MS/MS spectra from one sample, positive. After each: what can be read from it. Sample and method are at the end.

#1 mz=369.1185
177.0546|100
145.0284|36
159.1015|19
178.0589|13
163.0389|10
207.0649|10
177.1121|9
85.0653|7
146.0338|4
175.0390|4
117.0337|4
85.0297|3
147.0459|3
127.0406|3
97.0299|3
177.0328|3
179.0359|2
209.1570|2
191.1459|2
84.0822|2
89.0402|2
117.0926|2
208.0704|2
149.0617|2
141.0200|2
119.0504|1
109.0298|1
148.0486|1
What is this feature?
Tentatively 3-O-Feruloylquinic acid, COc1cc(C=CC(=O)OC2CC(O)(C(=O)O)CC(O)C2O)ccc1O or a related isomer (C17H20O9, [M+H]+). Confidence 0.69. Observed at 2.0 min.
Annotated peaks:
- 207.0649 = C11H11O4+ loss of C6H10O5
- 177.0546 = C10H9O3+ loss of C7H12O6
- 175.0390 = C10H7O3+ loss of C7H14O6
- 163.0389 = C9H7O3+
- 159.1015 = C8H15O3+
- 145.0284 = C9H5O2+
- 117.0337 = C8H5O+
- 85.0653 = C5H9O+
Candidates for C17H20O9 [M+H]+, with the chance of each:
- 4-Feruloylquinic acid, COc1cc(C=CC(=O)OC2C(O)CC(O)(C(=O)O)CC2O)ccc1O, p=0.16
- 3-O-Feruloylquinic acid, COc1cc(C=CC(=O)OC2CC(O)(C(=O)O)CC(O)C2O)ccc1O, p=0.12
- Methyl chlorogenate, COC(=O)C1(O)CC(O)C(O)C(OC(=O)C=Cc2ccc(O)c(O)c2)C1, p=0.04
- none of these, p=0.68

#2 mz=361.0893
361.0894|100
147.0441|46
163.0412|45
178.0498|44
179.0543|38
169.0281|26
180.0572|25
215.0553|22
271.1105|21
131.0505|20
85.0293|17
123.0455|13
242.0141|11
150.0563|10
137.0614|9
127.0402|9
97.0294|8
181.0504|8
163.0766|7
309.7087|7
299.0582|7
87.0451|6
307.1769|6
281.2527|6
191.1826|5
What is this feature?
Ion formula C13H22KO9+; adduct and structure open. Another ion of the same compound would help confirm this. Observed at 2.0 min.

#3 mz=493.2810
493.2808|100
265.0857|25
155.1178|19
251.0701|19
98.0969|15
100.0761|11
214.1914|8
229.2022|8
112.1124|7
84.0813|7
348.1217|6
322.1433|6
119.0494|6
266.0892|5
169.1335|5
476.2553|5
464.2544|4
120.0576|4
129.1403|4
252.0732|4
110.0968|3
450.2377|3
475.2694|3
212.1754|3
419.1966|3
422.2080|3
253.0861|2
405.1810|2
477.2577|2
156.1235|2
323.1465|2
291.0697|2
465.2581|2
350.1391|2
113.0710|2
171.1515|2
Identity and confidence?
Tentatively O=C1C2c3cc(ccc3OC2c2ccc(O)cc2)C2CC(O)=NCCCN1CCCCNCCCN2 or a related isomer (C28H36N4O4, [M+H]+). Confidence 0.51. Observed at 2.0 min.
Annotated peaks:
- 493.2808 = C28H37N4O4+ (precursor)
- 476.2553 = C28H34N3O4+ loss of NH3
- 475.2694 = C28H35N4O3+ loss of H2O
- 464.2544 = C27H34N3O4+ loss of CH3N
- 450.2377 = C26H32N3O4+ loss of C2H5N
- 422.2080 = C24H28N3O4+ loss of C4H9N
- 419.1966 = C25H27N2O4+ loss of C3H10N2
- 405.1810 = C24H25N2O4+ loss of C4H12N2
- 350.1391 = C21H20NO4+ loss of C7H17N3
- 348.1217 = C19H16N4O3+•
- 265.0857 = C17H13O3+
- 253.0861 = C16H13O3+
- 251.0701 = C16H11O3+
- 229.2022 = C11H25N4O+
- 214.1914 = C11H24N3O+
- 212.1754 = C11H22N3O+
- 169.1335 = C9H17N2O+
- 155.1178 = C8H15N2O+
- 120.0576 = C8H8O+•
- 119.0494 = C8H7O+
- 113.0710 = C5H9N2O+
- 112.1124 = C7H14N+
- 110.0968 = C7H12N+
- 100.0761 = C5H10NO+
- 98.0969 = C6H12N+
- 84.0813 = C5H10N+
Candidates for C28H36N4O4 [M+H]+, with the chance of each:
- O=C1C2c3cc(ccc3OC2c2ccc(O)cc2)C2CC(O)=NCCCN1CCCCNCCCN2, p=0.35
- O=C1CC2NCCCNCCCCN(CCCN1)C(=O)C=Cc1ccc(O)c(c1)Oc1ccc2cc1, p=0.12
- O=C1CC2NCCCNCCCCN(CCCN1)C(=O)C1c3c(cccc32)OC1c1ccc(O)cc1, p=0.11
- O=C1CC2NCCCCNCCCN(CCCN1)C(=O)C1c3cc2ccc3OC1c1ccc(O)cc1, p=0.06
- none of these, p=0.36

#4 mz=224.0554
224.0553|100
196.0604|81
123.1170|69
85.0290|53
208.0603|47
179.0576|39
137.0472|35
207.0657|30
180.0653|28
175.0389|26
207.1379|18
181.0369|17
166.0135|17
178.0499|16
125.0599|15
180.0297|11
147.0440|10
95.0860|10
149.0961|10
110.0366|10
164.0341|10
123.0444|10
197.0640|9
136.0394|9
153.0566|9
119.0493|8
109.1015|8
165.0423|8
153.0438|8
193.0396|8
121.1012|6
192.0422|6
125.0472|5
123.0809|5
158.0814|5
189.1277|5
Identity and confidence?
Ion formula C10H10NO5+; adduct and structure open. This scan alone may not settle the call. Confidence 0.96. Observed at 2.0 min.
Annotated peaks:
- 224.0553 = C10H10NO5+ (precursor)
- 196.0604 = C9H10NO4+ loss of CO
- 181.0369 = C8H7NO4+•
- 180.0653 = C9H10NO3+ loss of CO2
- 180.0297 = C8H6NO4+ loss of C2H4O
- 179.0576 = C9H9NO3+•
- 178.0499 = C9H8NO3+ loss of CH2O2
- 166.0135 = C7H4NO4+ loss of C3H6O
- 164.0341 = C8H6NO3+ loss of C2H4O2
- 147.0440 = C9H7O2+ loss of CH3NO3
- 137.0472 = C7H7NO2+•
- 136.0394 = C7H6NO2+ loss of C3H4O3
- 125.0599 = C7H9O2+ loss of C3HNO3
- 123.0444 = C7H7O2+ loss of C3H3NO3
- 119.0493 = C8H7O+ loss of C2H3NO4
- 110.0366 = C6H6O2+•
- 85.0290 = C4H5O2+ loss of C6H5NO3

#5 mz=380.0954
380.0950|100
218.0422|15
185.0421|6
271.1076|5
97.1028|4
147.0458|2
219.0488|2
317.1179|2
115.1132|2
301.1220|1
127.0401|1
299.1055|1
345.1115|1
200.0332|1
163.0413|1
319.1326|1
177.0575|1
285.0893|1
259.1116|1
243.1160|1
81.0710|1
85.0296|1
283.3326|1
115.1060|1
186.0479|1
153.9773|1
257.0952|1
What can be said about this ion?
Likely formula C15H19NO9 ([M+Na]+, ion C15H19NNaO9+). This scan alone may not settle the call. Confidence 0.90. Observed at 2.1 min.
Annotated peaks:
- 380.0950 = C15H19NNaO9+ (precursor)
- 219.0488 = C6H12NaO7+ loss of C9H7NO2
- 218.0422 = C9H9NNaO4+ loss of C6H10O5
- 185.0421 = C6H10NaO5+ loss of C9H9NO4
- 127.0401 = C6H7O3+

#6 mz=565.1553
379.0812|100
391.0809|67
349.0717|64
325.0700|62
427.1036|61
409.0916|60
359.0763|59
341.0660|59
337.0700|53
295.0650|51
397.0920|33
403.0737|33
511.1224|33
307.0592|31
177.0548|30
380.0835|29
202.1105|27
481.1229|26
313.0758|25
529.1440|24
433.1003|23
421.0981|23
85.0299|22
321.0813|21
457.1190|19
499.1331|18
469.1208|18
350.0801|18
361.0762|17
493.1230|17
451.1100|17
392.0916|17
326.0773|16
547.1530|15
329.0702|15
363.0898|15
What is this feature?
Ion formula C26H29O14+; adduct and structure open. Observed at 2.1 min.

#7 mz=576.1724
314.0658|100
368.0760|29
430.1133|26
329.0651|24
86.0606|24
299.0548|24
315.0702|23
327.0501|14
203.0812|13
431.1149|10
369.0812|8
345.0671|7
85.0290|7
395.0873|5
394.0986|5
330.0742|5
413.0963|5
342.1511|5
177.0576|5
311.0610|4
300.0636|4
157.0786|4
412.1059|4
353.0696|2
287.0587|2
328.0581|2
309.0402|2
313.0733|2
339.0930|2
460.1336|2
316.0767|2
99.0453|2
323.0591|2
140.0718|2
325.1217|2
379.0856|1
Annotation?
By mass alone: 86.0606 C4H8NO+, 85.0290 C4H5O2+. Observed at 2.1 min.

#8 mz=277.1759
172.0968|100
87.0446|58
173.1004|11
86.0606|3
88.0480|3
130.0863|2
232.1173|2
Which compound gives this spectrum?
Tentative composition C12H25N2O5+. Confidence 0.90. Observed at 2.1 min.
Annotated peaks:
- 172.0968 = C8H14NO3+ loss of C4H11NO2
- 87.0446 = C4H7O2+ loss of C8H18N2O3

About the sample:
Species: Zea mays
Instrument: Q-Exactive
Sample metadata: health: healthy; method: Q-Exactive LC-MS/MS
Study: 3D-Maize I
